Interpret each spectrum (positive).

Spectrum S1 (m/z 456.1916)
strong (over 50%):
291.1124 [C18H15N2O2+]
medium (10 to 50%):
292.1157, 334.1182 [C19H16N3O3+]
weak (up to 10%):
273.1019 [C18H13N2O+], 307.1076 [C18H15N2O3+]
Which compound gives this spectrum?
Likely formula C27H25N3O4 ([M+H]+, ion C27H26N3O4+). RT = 3.7 min

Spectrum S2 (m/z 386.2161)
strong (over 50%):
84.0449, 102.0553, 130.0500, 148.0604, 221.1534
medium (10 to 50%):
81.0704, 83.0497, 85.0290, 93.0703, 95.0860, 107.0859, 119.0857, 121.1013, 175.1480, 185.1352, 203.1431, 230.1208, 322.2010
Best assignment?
Neutral losses: CH2O2 + H2O to 322.2010. Formula candidates: C19H32NO7+ (score 0.61, explains 92%). Under C19H32NO7+: assigned ions: 322.2010 C18H28NO4+, 221.1534 C14H21O2+, 203.1431 C14H19O+, 175.1480 C13H19+, 119.0857 C9H11+, 107.0859 C8H11+, 95.0860 C7H11+, 93.0703 C7H9+, 85.0290 C4H5O2+, 83.0497 C5H7O+, 81.0704 C6H9+. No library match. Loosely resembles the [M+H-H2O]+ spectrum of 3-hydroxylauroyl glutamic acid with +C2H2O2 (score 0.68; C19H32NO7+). RT = 3.7 min

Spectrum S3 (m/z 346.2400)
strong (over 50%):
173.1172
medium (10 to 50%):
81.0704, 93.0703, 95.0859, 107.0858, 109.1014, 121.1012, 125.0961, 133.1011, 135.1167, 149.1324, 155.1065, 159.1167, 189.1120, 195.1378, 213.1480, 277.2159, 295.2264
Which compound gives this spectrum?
Formula candidates: C18H36NO3S+ (score 0.86, explains 96%). The first would be C18H35NO3S as [M+H]+. Under C18H36NO3S+: main product ions: 295.2264 C18H31O3+, 277.2159 C18H29O2+, 213.1480 C12H21O3+, 195.1378 C12H19O2+, 173.1172 C9H17O3+, 155.1065 C9H15O2+, 149.1324 C11H17+, 125.0961 C8H13O+, 109.1014 C8H13+, 107.0858 C8H11+, 95.0859 C7H11+, 93.0703 C7H9+, 81.0704 C6H9+. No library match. RT = 3.7 min

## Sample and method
Source given for the study: Homo sapiens
Mass spectrometer: Q Exactive
Preparation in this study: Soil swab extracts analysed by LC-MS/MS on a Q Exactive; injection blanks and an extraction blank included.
Material: soil beneath corpse left hip
Treatment: corpse decomposition
Health: post rupture
Time: 10 days since placement
Setting: pine forest
Title: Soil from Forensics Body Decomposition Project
